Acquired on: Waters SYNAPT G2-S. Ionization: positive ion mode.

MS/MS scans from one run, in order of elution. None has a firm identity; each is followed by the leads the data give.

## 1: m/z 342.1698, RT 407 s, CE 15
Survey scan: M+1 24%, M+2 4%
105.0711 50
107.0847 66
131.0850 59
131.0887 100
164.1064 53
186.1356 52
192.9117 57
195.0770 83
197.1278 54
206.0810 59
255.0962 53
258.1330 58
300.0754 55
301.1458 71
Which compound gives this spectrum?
Ion formula probably C17H28NO4S+. A better scan would help confirm this.

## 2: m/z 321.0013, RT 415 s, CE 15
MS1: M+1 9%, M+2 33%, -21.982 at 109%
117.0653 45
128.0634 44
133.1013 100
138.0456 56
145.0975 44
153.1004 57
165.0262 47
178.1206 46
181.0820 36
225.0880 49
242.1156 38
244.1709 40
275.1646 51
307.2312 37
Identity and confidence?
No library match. No confident formula. Low-mass fragments fit 117.0653 C4H9N2O2+.

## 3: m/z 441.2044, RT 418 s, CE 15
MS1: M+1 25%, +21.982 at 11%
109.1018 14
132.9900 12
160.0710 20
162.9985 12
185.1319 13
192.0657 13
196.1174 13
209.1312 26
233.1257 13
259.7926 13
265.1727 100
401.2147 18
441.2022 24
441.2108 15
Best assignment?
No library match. No confident formula. Mass differences fit C6H8O6 to 265.1727. Low-mass fragments fit 109.1018 C8H13+.

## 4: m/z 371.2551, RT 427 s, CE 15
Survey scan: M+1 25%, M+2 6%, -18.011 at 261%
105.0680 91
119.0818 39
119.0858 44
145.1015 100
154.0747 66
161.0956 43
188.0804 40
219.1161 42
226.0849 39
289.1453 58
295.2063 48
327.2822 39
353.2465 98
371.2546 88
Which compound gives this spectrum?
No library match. No confident formula. Mass differences fit H2O to 353.2465. Low-mass fragments fit 145.1015 C11H13+, 119.0858 C9H11+.

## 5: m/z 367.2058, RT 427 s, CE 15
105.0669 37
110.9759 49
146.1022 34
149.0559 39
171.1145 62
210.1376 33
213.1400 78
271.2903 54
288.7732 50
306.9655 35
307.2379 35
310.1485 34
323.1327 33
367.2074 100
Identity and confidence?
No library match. No confident formula. The spectrum may be mixed.

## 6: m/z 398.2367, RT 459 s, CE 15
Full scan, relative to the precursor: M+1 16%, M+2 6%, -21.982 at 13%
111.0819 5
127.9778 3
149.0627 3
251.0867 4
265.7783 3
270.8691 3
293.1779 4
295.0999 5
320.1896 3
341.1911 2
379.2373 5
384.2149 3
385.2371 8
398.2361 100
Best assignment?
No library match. No confident formula. Mass differences fit C6H6 to 320.1896. Low-mass fragments fit 111.0819 C7H11O+.

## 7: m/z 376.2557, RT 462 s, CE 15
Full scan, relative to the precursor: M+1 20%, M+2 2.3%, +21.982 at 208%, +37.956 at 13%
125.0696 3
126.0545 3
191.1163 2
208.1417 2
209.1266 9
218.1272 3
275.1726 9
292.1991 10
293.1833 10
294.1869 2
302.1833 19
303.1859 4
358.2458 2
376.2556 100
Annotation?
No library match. No confident formula. Mass differences fit H2O to 358.2458.

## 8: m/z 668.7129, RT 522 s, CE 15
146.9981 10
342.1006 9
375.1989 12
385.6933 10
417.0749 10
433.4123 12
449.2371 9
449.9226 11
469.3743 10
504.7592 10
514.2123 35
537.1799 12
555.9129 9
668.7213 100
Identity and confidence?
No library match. No confident formula. The spectrum may be mixed.

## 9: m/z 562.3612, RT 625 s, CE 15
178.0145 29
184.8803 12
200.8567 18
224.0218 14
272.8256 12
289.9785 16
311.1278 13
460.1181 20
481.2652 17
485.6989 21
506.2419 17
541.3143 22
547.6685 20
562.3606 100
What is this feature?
[M+H]+ of C27H52N3O7P; a weak lead is Brincidofovir, CCCCCCCCCCCCCCCCOCCCOP(=O)(O)COC(CO)Cn1ccc(N)nc1=O or something close to it. The spectrum may be mixed.

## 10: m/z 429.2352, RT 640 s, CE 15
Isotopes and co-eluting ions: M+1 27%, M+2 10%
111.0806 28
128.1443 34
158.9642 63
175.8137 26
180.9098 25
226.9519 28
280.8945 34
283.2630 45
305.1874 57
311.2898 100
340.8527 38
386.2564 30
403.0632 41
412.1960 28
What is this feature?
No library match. No confident formula. Low-mass fragments fit 128.1443 C8H18N+.

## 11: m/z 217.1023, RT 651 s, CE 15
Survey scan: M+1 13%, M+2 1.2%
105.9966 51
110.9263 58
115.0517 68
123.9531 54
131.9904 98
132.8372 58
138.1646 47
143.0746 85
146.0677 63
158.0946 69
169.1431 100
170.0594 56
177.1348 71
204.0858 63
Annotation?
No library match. No confident formula.

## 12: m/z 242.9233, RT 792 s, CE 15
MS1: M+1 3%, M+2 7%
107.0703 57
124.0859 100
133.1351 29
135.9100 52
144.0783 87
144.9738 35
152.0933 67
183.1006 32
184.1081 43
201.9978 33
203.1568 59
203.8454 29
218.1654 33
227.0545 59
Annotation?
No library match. No confident formula.
